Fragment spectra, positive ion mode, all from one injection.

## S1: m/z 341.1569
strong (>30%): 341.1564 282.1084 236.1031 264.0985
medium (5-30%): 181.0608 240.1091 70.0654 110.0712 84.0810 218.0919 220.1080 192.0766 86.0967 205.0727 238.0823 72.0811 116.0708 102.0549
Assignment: Small ions: 116.0708 C5H10NO2+, 110.0712 C5H8N3+, 102.0549 C4H8NO2+, 86.0967 C5H12N+, 84.0810 C5H10N+, 72.0811 C4H10N+, 70.0654 C4H8N+. Often a marker: 110.0712 (histidine immonium), 86.0967 (leucine or isoleucine immonium), 84.0810 (lysine or pipecolate immonium); isomers are possible. Formula candidates: C13H21N6O5+ (100% of fragment height). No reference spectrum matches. Eluted at 0.6 min.

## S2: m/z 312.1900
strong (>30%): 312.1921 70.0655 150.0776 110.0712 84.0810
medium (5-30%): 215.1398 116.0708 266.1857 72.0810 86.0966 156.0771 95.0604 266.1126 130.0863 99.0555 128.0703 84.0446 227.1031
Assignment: Mass differences fit CH2O2 to 266.1857. Small ions: 130.0863 C6H12NO2+, 116.0708 C5H10NO2+, 110.0712 C5H8N3+, 99.0555 C4H7N2O+, 95.0604 C5H7N2+, 86.0966 C5H12N+, 84.0810 C5H10N+, 84.0446 C4H6NO+, 72.0810 C4H10N+, 70.0655 C4H8N+. Often a marker: 110.0712 (histidine immonium), 86.0966 (leucine or isoleucine immonium), 84.0810 (lysine or pipecolate immonium); isomers are possible. Formula: undetermined. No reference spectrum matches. Eluted at 0.6 min.

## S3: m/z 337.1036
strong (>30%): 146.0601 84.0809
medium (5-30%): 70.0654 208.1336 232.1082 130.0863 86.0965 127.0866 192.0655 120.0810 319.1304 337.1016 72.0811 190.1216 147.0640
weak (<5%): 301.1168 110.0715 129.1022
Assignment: Small ions: 130.0863 C6H12NO2+, 127.0866 C6H11N2O+, 120.0810 C8H10N+, 86.0965 C5H12N+, 84.0809 C5H10N+, 72.0811 C4H10N+, 70.0654 C4H8N+. Often a marker: 84.0809 (lysine or pipecolate immonium), 70.0654 (proline immonium); isomers are possible. Formula: undetermined. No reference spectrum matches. Eluted at 0.6 min.

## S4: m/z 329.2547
strong (>30%): 329.2544 [precursor] 70.0655 [C4H8N+] 100.0757 [C5H10NO+] 114.0914 [C6H12NO+] 199.1441 [C10H19N2O2+ loss of C6H14N2O] 188.1758 [C9H22N3O+ loss of C7H11NO2] 72.0811 [C4H10N+]
medium (5-30%): 84.0809 [C5H10N+] 185.0924 [C8H13N2O3+ loss of C8H20N2] 86.0966 [C5H12N+] 114.0663 [C4H8N3O+] 171.1495 [C9H19N2O+ loss of C7H14N2O2] 110.0712 [C5H8N3+] 213.0871 229.1546 [C11H21N2O3+ loss of C5H12N2] 116.0706 [C5H10NO2+] 183.1487 [C10H19N2O+ loss of C6H14N2O2]
weak (<5%): 215.1390 [C10H19N2O3+ loss of C6H14N2]
Assignment: Ion formula probably C16H33N4O3+. Estimated probability 0.50. Eluted at 0.6 min.

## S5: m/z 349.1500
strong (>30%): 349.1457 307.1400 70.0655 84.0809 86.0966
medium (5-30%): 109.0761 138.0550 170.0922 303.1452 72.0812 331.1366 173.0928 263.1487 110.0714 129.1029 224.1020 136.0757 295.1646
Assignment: Mass differences fit C2H2O to 307.1400, CH2O2 to 303.1452. Formula candidates: C16H21N4O5+ (87% of fragment height). If right, neutral C16H20N4O5, [M+H]+. Assuming C16H21N4O5+: fragments: 307.1400 C14H19N4O4+, 303.1452 C15H19N4O3+, 224.1020 C10H14N3O3+, 173.0928 C7H13N2O3+, 170.0922 C7H12N3O2+, 138.0550 C7H8NO2+, 136.0757 C8H10NO+, 129.1029 C6H13N2O+, 110.0714 C5H8N3+, 109.0761 C6H9N2+, 86.0966 C5H12N+, 84.0809 C5H10N+, 72.0812 C4H10N+, 70.0655 C4H8N+. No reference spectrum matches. Eluted at 0.6 min.

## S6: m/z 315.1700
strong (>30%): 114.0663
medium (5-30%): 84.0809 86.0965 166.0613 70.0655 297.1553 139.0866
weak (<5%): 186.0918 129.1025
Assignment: Ion formula probably C18H23N2O3+. The call may need more than this one scan. Eluted at 0.6 min.

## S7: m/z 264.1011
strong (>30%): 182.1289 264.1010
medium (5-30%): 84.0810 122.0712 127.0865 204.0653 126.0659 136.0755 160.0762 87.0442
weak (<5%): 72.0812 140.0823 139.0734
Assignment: Formula candidates: C9H18N3O4S+ (80% of fragment height). If right, neutral C9H17N3O4S, [M+H]+. Assuming C9H18N3O4S+: assigned ions: 182.1289 C9H16N3O+, 140.0823 C6H10N3O+, 136.0755 C8H10NO+, 127.0865 C6H11N2O+, 126.0659 C5H8N3O+, 122.0712 C6H8N3+, 87.0442 C4H7O2+, 84.0810 C5H10N+, 72.0812 C4H10N+. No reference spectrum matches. Eluted at 0.6 min.

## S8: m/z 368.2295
strong (>30%): 110.0713 [C5H8N3+] 209.1400 [C10H17N4O+ loss of C7H13NO3]
medium (5-30%): 70.0655 [C4H8N+] 237.1344 [C11H17N4O2+ loss of C6H13NO2] 84.0811 [C5H10N+] 86.0967 [C5H12N+] 223.1555 [C11H19N4O+ loss of C6H11NO3] 164.1184 [C9H14N3+] 251.1502 [C12H19N4O2+ loss of C5H11NO2] 72.0812 [C4H10N+] 138.0665 [C6H8N3O+] 156.0776 [C6H10N3O2+] 136.0759 [C8H10NO+]
weak (<5%): 368.2285 [precursor] 178.1337 [C10H16N3+ loss of C7H14N2O4] 224.1030 [C10H14N3O3+ loss of C7H16N2O]
Assignment: C17H30N5O4+; most likely C17H29N5O4 as [M+H]+. No structure assigned. Estimated probability 0.98. Eluted at 0.6 min.
Possible structures for C17H29N5O4 [M+H]+ (probability): CCC(C)C(NC(=O)C(NC(=O)C(N)Cc1cnc[nH]1)C(C)C)C(=O)O 17%; CC(C)CC(NC(=O)C(NC(=O)C(N)Cc1cnc[nH]1)C(C)C)C(=O)O 6%; not listed 77%

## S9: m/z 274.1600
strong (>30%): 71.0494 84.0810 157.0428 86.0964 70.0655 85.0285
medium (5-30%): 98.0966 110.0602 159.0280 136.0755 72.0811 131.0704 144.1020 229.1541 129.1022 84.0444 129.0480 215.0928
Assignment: Small ions: 144.1020 C7H14NO2+, 129.1022 C6H13N2O+, 110.0602 C6H8NO+, 98.0966 C6H12N+, 86.0964 C5H12N+, 85.0285 C4H5O2+, 84.0810 C5H10N+, 84.0444 C4H6NO+, 72.0811 C4H10N+, 71.0494 C4H7O+, 70.0655 C4H8N+. Often a marker: 86.0964 (leucine or isoleucine immonium), 84.0810 (lysine or pipecolate immonium), 70.0655 (proline immonium); isomers are possible. Formula: undetermined. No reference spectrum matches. Eluted at 0.6 min.

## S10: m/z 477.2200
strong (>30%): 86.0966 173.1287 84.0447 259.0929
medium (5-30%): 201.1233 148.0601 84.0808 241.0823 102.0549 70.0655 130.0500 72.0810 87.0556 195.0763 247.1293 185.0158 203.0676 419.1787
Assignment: Small ions: 173.1287 C8H17N2O2+, 130.0500 C5H8NO3+, 102.0549 C4H8NO2+, 87.0556 C3H7N2O+, 86.0966 C5H12N+, 84.0808 C5H10N+, 84.0447 C4H6NO+, 72.0810 C4H10N+, 70.0655 C4H8N+. Often a marker: 86.0966 (leucine or isoleucine immonium), 84.0808 (lysine or pipecolate immonium), 84.0447 (glutamate or glutamine fragment); isomers are possible. Formula: undetermined. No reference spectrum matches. Eluted at 0.6 min.

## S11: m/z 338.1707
strong (>30%): 338.1702 [precursor] 84.0810 [C5H10N+] 130.0861 [C6H12NO2+]
medium (5-30%): 167.0817 [C8H11N2O2+ loss of C8H13NO3] 86.0965 [C5H12N+] 70.0654 [C4H8N+] 146.0603 [C9H8NO+ loss of C7H16N2O4] 72.0809 [C4H10N+] 120.0807 [C8H10N+] 209.1281 [C11H17N2O2+ loss of C5H7NO3] 126.0913 [C7H12NO+] 160.0757 [C10H10NO+ loss of C6H14N2O4] 110.0710 [C5H8N3+]
weak (<5%): 84.0444 [C4H6NO+] 177.1022 [C10H13N2O+ loss of C6H11NO4] 208.0934 [C6H14N3O5+ loss of C10H10] 147.0625 129.1015 [C6H13N2O+]
Assignment: Ion formula probably C16H24N3O5+. This scan alone may not settle the call. Estimated probability 0.70. Eluted at 0.6 min.

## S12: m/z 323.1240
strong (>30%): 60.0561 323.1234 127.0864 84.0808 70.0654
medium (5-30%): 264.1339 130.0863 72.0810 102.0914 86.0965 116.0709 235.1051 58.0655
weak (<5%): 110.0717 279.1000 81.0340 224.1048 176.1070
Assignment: Small ions: 130.0863 C6H12NO2+, 116.0709 C5H10NO2+, 102.0914 C5H12NO+, 86.0965 C5H12N+, 84.0808 C5H10N+, 72.0810 C4H10N+, 70.0654 C4H8N+, 58.0655 C3H8N+. Often a marker: 84.0808 (lysine or pipecolate immonium), 70.0654 (proline immonium); isomers are possible. Formula: undetermined. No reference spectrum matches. Eluted at 0.6 min.

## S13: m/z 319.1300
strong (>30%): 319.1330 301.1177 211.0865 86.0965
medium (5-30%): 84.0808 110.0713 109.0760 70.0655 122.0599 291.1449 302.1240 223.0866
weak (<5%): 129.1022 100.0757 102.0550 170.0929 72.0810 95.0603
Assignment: Small ions: 129.1022 C6H13N2O+, 110.0713 C5H8N3+, 109.0760 C6H9N2+, 102.0550 C4H8NO2+, 100.0757 C5H10NO+, 86.0965 C5H12N+, 84.0808 C5H10N+, 70.0655 C4H8N+. Often a marker: 110.0713 (histidine immonium), 86.0965 (leucine or isoleucine immonium), 84.0808 (lysine or pipecolate immonium); isomers are possible. Formula candidates: C16H19N2O5+ (83% of fragment height). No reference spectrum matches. Eluted at 0.7 min.

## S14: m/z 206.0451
strong (>30%): 178.0496 [C9H8NO3+ loss of CO] 206.0450 [precursor] 107.0491 [C7H7O+ loss of C3HNO3] 108.0445 [C6H6NO+ loss of C4H2O3] 120.0810
medium (5-30%): 160.1122 178.0728 149.0599 146.0601 80.0499 84.0810
weak (<5%): 121.0845 58.0656 183.0448 72.0809 110.9978 85.0483 56.0501
Assignment: Ion formula probably C10H8NO4+. Estimated probability 0.88. Eluted at 0.7 min.
Possible structures for C10H7NO4 [M+H]+ (probability): xanthurenic acid, O=C(O)c1cc(O)c2cccc(O)c2n1 41%; not listed 59%

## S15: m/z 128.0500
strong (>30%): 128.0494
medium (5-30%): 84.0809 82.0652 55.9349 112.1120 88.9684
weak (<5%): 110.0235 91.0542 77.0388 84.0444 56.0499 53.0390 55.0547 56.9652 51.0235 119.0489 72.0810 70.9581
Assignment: Ion formula probably C9H6N+. Another ion of the same compound would help confirm this. Eluted at 0.7 min.

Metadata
Species: Mus musculus
Mass spectrometer: Q Exactive
Study design: Male C57BL/6N mice were immunized with heat-killed Mycobacterium vaccae or vehicle, then kept under normal light:dark cycles or chronic disruption of rhythms, with some exposed to social defeat. Fecal metabolomes were profiled by LC-MS/MS on days -1, 48 and 62 to test effects of immunization and rhythm disruption.
Social defeat: SHC
Method: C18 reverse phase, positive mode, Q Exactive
Strain: C57BL/6N
Treatment: heat-killed Mycobacterium vaccae immunization (vs vehicle)
Time: day 48
Setting: normal light:dark cycle
Latitude and longitude as deposited: 40.10 N, 107.25 W
Material: feces
Data set: ONR Primary - Stool
